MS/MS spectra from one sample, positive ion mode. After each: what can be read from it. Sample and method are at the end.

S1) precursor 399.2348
m/z 84.0455,7 "C4H6NO+"; 84.0797,2 "C5H10N+"; 86.0960,6 "C5H12N+"; 112.0875,9 "C5H10N3+"; 113.0697,3; 115.0875,7 "C5H11N2O+"; 116.0699,2 "C5H10NO2+"; 129.0653,3 "C5H9N2O2+"; 129.1007,2; 143.0784,2; 159.0907,4 "C10H11N2+"; 171.0754,2 "C7H11N2O3+"; 175.1168,3; 181.0962,8 "C9H13N2O2+"; 209.0909,4 "C10H13N2O3+"; 215.1424,2; 227.1023,4 "C10H15N2O4+"; 227.1326,2; 229.1551,2 "C11H21N2O3+"; 240.1445,4 "C10H18N5O2+"; 251.1119,3 "C11H15N4O3+"; 268.1383,6 "C11H18N5O3+"; 271.1764,5 "C12H23N4O3+"; 284.1308,2; 286.1505,21 "C11H20N5O4+"; 287.1552,7; 347.1075,2; 399.2343,100 "precursor".
C17H31N6O5+; most likely C17H30N6O5 as [M+H]+. No structure assigned. (p = 0.73). Retention 108 s.

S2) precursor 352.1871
m/z 84.0806,41 "C5H10N+"; 86.0964,32 "C5H12N+"; 120.0836,19; 129.1015,22; 136.0773,37; 143.1170,98 "C7H15N2O+"; 144.1138,11 "C6H14N3O+"; 148.0625,9; 157.0932,19; 165.0544,10 "C9H9O3+"; 171.1135,53 "C8H15N2O2+"; 182.0818,24 "C9H12NO3+"; 184.0573,9; 185.0909,24 "C8H13N2O3+"; 186.1004,9; 227.1405,24 "C14H17N3+•"; 235.1067,17 "C12H15N2O3+"; 253.1163,28 "C12H17N2O4+ loss of C5H9NO"; 253.1534,20 "C13H21N2O3+ loss of C4H5NO2"; 254.1592,9; 258.1596,12 "C15H20N3O+ loss of C2H6O4"; 265.0840,15; 279.8333,8; 283.0991,13; 311.0930,19; 329.1017,43; 347.1095,24; 350.2058,100.
Ion formula probably C17H26N3O5+. (p = 0.58). Retention 110 s.
Structure candidates for C17H25N3O5 [M+H]+, most likely first: 0.20 Gly-Leu-Tyr, CC(C)CC(NC(=O)CN)C(=O)NC(Cc1ccc(O)cc1)C(=O)O | 0.05 Gly-Ile-Tyr, CCC(C)C(NC(=O)CN)C(=O)NC(Cc1ccc(O)cc1)C(=O)O | 0.04 Leu-Gly-Tyr, CC(C)CC(N)C(=O)NCC(=O)NC(Cc1ccc(O)cc1)C(=O)O | 0.71 other

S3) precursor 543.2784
m/z 85.0303,5; 101.0728,5; 115.0847,9; 120.0821,13; 126.0545,4 "C6H8NO2+"; 127.0894,15; 143.0834,6; 152.0711,5 "C8H10NO2+"; 155.0838,5; 159.0932,6; 165.1018,4 "C9H13N2O+"; 171.0774,5; 177.0962,5; 226.1166,9; 227.1381,7 "C11H19N2O3+"; 244.1339,14 "C15H18NO2+"; 258.1047,9 "C5H16N5O7+"; 260.9744,4; 317.0909,7; 356.1477,6 "C20H22NO5+"; 360.6799,7; 363.1922,6; 367.1874,6 "C18H27N2O6+"; 373.1735,100; 374.1701,14; 427.2355,5; 540.9404,4; 541.3156,5.
C23H39N6O9+; most likely C23H38N6O9 as [M+H]+. No structure assigned. A better scan would help confirm this. (p = 0.89). Retention 110 s.
Structure candidates for C23H38N6O9 [M+H]+, most likely first: 0.10 CCC(C)C(NC(=O)CN)C(=O)N1CCCC1C(=O)NC(CCC(N)=O)C(=O)NC(CCC(=O)O)C(=O)O (in silico) | 0.08 CC(C)CC(NC(=O)CN)C(=O)N1CCCC1C(=O)NC(CCC(N)=O)C(=O)NC(CCC(=O)O)C(=O)O (in silico) | 0.82 other

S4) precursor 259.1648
m/z 84.0816,72 "C5H10N+"; 86.0735,6; 101.1099,7; 110.0693,6; 120.0814,19; 128.0668,6; 129.1023,54; 130.0857,39 "C6H12NO2+"; 132.1026,9 "C6H14NO2+"; 147.1217,6; 150.0370,7; 151.1273,6; 160.0965,6 "C7H14NO3+ loss of C5H9NO"; 164.1138,6; 168.1484,7; 170.0618,9; 174.9083,7; 180.1071,6; 186.0753,10 "C8H12NO4+ loss of C4H11N"; 186.1272,13; 188.0666,7; 195.1099,9; 198.1376,6; 214.1293,8; 226.1503,9; 233.1264,9; 241.1598,7; 259.1656,100 "precursor".
Ion formula probably C12H23N2O4+. (p = 0.83). Retention 113 s.

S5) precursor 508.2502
m/z 84.0800,2 "C5H10N+"; 86.0961,5 "C5H12N+"; 110.0705,34 "C5H8N3+"; 111.0724,2; 121.0351,1; 127.0894,2; 129.1025,2; 136.0777,2; 156.0791,2; 181.1080,2; 209.1042,2; 223.1560,2; 227.1139,15 "C9H15N4O3+"; 228.1210,2; 229.1186,2; 279.1350,2; 280.1389,2; 357.2026,2; 391.2103,9; 392.2120,2; 395.6851,1; 419.2058,11; 420.2116,2; 437.2160,1; 490.2368,2 "C22H32N7O6+ loss of H2O"; 505.2544,2; 506.7417,2; 508.2512,100 "precursor".
C22H34N7O7+; most likely C22H33N7O7 as [M+H]+. No structure assigned. (p = 0.88). Retention 114 s.
Structure candidates for C22H33N7O7 [M+H]+, most likely first: 0.21 CCC(C)C(NC(=O)CNC(=O)C1CCC(=O)N1)C(=O)NC(Cc1cnc[nH]1)C(=O)NC(C)C(=O)O (in silico) | 0.79 other

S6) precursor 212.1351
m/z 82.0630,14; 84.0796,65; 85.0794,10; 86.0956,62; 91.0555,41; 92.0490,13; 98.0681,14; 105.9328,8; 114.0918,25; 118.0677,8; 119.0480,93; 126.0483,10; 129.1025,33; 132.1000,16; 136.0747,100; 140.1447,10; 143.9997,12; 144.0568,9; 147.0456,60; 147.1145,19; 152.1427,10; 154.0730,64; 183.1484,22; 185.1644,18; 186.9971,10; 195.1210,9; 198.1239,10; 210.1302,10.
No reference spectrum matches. No confident formula. Low-mass fragments fit 152.1427 C10H18N+, 86.0956 C5H12N+, 84.0796 C5H10N+. Often a marker: 86.0956 (leucine or isoleucine immonium), 84.0796 (lysine or pipecolate immonium); isomers are possible. Retention 115 s.

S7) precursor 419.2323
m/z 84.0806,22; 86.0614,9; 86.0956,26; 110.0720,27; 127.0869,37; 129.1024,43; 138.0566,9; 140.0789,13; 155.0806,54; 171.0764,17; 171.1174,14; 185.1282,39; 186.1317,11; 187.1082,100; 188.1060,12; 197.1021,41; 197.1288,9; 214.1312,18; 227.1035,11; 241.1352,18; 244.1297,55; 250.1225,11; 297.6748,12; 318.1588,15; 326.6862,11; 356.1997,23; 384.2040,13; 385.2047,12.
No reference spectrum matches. No confident formula. Low-mass fragments fit 171.1174 C13H15+, 127.0869 C6H11N2O+, 86.0956 C5H12N+, 84.0806 C5H10N+. Often a marker: 86.0956 (leucine or isoleucine immonium), 84.0806 (lysine or pipecolate immonium); isomers are possible. Retention 116 s.

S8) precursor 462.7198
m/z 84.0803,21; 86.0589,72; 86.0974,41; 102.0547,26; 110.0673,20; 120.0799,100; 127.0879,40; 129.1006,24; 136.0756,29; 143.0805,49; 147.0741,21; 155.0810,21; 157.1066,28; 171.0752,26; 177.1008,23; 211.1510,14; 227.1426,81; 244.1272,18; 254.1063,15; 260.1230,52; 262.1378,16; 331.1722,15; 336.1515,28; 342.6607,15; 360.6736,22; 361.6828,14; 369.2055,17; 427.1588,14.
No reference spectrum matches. No confident formula. Low-mass fragments fit 102.0547 C4H8NO2+, 86.0974 C5H12N+, 86.0589 C4H8NO+, 84.0803 C5H10N+. Often a marker: 86.0974 (leucine or isoleucine immonium), 84.0803 (lysine or pipecolate immonium); isomers are possible. Retention 116 s.

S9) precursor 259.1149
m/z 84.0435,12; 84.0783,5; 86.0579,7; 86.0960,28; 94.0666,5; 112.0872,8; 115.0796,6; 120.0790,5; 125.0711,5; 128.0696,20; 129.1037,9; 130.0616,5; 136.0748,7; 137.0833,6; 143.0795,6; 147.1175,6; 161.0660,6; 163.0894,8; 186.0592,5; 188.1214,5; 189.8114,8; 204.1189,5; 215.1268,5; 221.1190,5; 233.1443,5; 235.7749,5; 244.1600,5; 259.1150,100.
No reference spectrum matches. No confident formula. Low-mass fragments fit 147.1175 C11H15+, 86.0960 C5H12N+. Often a marker: 86.0960 (leucine or isoleucine immonium); isomers are possible. Retention 117 s.

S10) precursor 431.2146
m/z 86.0594,23 "C4H8NO+"; 86.0972,25 "C5H12N+"; 101.0713,16 "C4H9N2O+"; 110.0715,20 "C5H8N3+"; 120.0801,22; 129.0643,6; 130.1050,6; 143.0817,21 "C6H11N2O2+"; 158.0924,5 "C6H12N3O2+"; 159.0934,6; 171.0774,18 "C7H11N2O3+"; 172.0778,7; 177.0991,7; 185.1655,5 "C10H21N2O+"; 187.1109,9 "C13H15O+"; 197.1304,10; 199.1836,6; 203.1043,78 "C11H13N3O+•"; 204.1066,14; 230.1256,5; 243.1358,6 "C16H19O2+"; 318.1461,7 "C16H20N3O4+"; 331.6928,5; 367.1833,100; 367.6896,36; 399.2061,5; 416.2246,35; 417.2362,6.
Ion formula probably C18H31N4O8+. A better scan would help confirm this. (p = 0.57). Retention 119 s.

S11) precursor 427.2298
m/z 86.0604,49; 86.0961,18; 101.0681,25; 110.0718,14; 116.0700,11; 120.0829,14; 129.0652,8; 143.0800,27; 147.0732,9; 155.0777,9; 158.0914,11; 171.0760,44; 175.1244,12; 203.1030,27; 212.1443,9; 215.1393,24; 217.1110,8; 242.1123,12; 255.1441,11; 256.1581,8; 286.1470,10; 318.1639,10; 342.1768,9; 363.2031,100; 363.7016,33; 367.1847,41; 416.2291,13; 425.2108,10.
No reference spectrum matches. No confident formula. Low-mass fragments fit 129.0652 C5H9N2O2+, 116.0700 C5H10NO2+, 86.0961 C5H12N+, 86.0604 C4H8NO+. Often a marker: 86.0961 (leucine or isoleucine immonium); isomers are possible. Retention 119 s.

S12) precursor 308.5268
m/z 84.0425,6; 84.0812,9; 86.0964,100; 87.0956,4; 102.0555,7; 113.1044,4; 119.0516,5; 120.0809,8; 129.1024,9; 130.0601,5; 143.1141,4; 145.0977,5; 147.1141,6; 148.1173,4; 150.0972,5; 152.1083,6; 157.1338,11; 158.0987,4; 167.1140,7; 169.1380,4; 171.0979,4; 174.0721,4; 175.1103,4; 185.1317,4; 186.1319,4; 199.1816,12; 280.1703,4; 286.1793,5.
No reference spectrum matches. No confident formula. Low-mass fragments fit 102.0555 C4H8NO2+, 86.0964 C5H12N+, 84.0812 C5H10N+. Often a marker: 86.0964 (leucine or isoleucine immonium); isomers are possible. Retention 120 s.

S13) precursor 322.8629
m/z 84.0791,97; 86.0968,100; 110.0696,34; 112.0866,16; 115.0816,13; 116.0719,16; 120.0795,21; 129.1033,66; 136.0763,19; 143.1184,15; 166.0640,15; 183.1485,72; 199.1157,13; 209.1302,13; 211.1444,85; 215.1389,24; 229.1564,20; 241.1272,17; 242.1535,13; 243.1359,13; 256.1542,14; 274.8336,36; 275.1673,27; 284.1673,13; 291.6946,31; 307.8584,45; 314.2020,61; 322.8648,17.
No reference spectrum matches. No confident formula. Low-mass fragments fit 86.0968 C5H12N+. Often a marker: 86.0968 (leucine or isoleucine immonium); isomers are possible. Retention 121 s.

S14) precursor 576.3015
m/z 84.0445,10 "C4H6NO+"; 86.0957,11 "C5H12N+"; 101.0702,10 "C4H9N2O+"; 110.0706,27 "C5H8N3+"; 120.0483,16; 120.0802,19; 155.0913,23 "C6H11N4O+"; 207.1262,11 "C12H17NO2+•"; 217.1212,40 "C14H17O2+"; 229.1537,14 "C11H21N2O3+"; 235.1189,22; 245.1294,23 "C14H17N2O2+"; 266.1261,26; 288.1913,27 "C13H26N3O4+"; 314.1709,100 "C14H24N3O5+"; 315.1610,10 "C20H19N4+"; 331.1619,26; 350.1386,16; 350.2055,13 "C18H28N3O4+"; 363.1765,14 "C15H27N2O8+"; 364.1831,11; 376.1898,12 "C21H28O6+•"; 405.7206,12; 419.7211,34; 428.2174,27 "C23H30N3O5+"; 468.7460,10; 573.3157,15; 576.2945,43.
C28H42N5O8+; most likely C28H41N5O8 as [M+H]+. No structure assigned. A better scan would help confirm this. (p = 0.71). Retention 123 s.

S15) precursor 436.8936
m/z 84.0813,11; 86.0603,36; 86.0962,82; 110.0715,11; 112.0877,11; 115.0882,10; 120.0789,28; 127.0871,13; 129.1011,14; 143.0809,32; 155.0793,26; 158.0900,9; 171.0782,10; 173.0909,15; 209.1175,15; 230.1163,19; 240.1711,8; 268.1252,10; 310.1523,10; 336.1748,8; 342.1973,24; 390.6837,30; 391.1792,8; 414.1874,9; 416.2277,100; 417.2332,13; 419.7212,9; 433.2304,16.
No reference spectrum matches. No confident formula. Low-mass fragments fit 143.0809 C6H11N2O2+, 127.0871 C6H11N2O+, 86.0962 C5H12N+, 86.0603 C4H8NO+, 84.0813 C5H10N+. Often a marker: 86.0962 (leucine or isoleucine immonium); isomers are possible. Retention 125 s.

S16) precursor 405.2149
m/z 84.0803,46 "C5H10N+"; 86.0583,8; 86.0979,26; 87.0552,8 "C3H7N2O+"; 110.0695,28; 115.0857,7 "C5H11N2O+"; 120.0804,34; 129.1018,100; 130.0497,9 "C5H8NO3+"; 130.1042,7; 131.1238,7; 136.0748,14 "C8H10NO+"; 140.0658,6; 143.1187,10 "C7H15N2O+"; 171.0759,11 "C7H11N2O3+"; 173.0918,7 "C7H13N2O3+"; 187.1143,8; 196.1122,6 "C14H14N+"; 201.1093,5; 226.1487,9; 232.1529,6 "C11H22NO4+"; 240.1351,40; 258.1447,10 "C11H20N3O4+"; 295.1681,6; 323.1969,7 "C17H27N2O4+ loss of C3H2N2O"; 337.1933,6; 389.2255,10; 405.2129,62 "precursor".
Ion formula probably C20H29N4O5+. A better scan would help confirm this. (p = 0.76). Retention 125 s.

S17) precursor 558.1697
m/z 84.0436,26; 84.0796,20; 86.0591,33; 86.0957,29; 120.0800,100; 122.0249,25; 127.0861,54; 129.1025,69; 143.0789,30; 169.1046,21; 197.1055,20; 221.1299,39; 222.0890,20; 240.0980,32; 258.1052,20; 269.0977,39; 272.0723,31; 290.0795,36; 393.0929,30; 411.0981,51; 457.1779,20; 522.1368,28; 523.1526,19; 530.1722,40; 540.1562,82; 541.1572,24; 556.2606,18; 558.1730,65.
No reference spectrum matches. No confident formula. Precursor loses H2O to 540.1562, CO to 530.1722. Low-mass fragments fit 86.0957 C5H12N+, 86.0591 C4H8NO+, 84.0796 C5H10N+. Often a marker: 86.0957 (leucine or isoleucine immonium), 84.0796 (lysine or pipecolate immonium); isomers are possible. Retention 126 s.

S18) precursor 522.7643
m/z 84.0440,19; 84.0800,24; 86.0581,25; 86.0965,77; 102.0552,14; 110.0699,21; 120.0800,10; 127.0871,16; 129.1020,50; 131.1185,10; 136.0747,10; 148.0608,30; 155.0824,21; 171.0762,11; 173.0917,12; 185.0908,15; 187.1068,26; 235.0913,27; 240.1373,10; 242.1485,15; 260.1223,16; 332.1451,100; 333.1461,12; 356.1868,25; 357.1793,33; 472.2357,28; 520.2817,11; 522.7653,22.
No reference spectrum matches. No confident formula. Low-mass fragments fit 131.1185 C6H15N2O+, 127.0871 C6H11N2O+, 102.0552 C4H8NO2+, 86.0965 C5H12N+, 84.0800 C5H10N+, 84.0440 C4H6NO+. Often a marker: 86.0965 (leucine or isoleucine immonium), 84.0800 (lysine or pipecolate immonium), 84.0440 (glutamate or glutamine fragment); isomers are possible. Retention 126 s.

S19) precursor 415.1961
m/z 84.0434,6 "C4H6NO+"; 84.0810,17 "C5H10N+"; 86.0584,5; 86.0954,15 "C5H12N+"; 91.0536,9 "C7H7+"; 115.0854,6 "C5H11N2O+"; 120.0817,5; 127.0863,6 "C6H11N2O+"; 129.1006,12; 136.0762,100 "C8H10NO+"; 137.0769,9; 155.0827,8; 157.0979,9 "C7H13N2O2+"; 171.0770,4 "C7H11N2O3+"; 171.1507,5; 185.0945,9; 209.1070,6 "C14H13N2+"; 227.1132,28 "C9H15N4O3+"; 229.1572,5 "C16H21O+"; 239.1017,20 "C11H15N2O4+"; 244.1383,16; 273.1468,6; 282.1463,5; 296.1538,6; 354.6811,6; 379.2086,8; 407.2065,12; 408.2024,6.
C21H27N4O5+; most likely C21H26N4O5 as [M+H]+. No structure assigned. A better scan would help confirm this. (p = 0.73). Retention 126 s.

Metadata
Species named by the depositors: Homo sapiens
Acquired on: maXis
Run details: extract: SPE, 100% methanol elution; strain: Ralstonia sp. 5 2 56FAA; setting: aerobic; method: C18 reverse phase, positive ESI, maXis Impact HD; medium: reinforced clostridial medium; material: culture supernatant
Project: HMP cultures full set
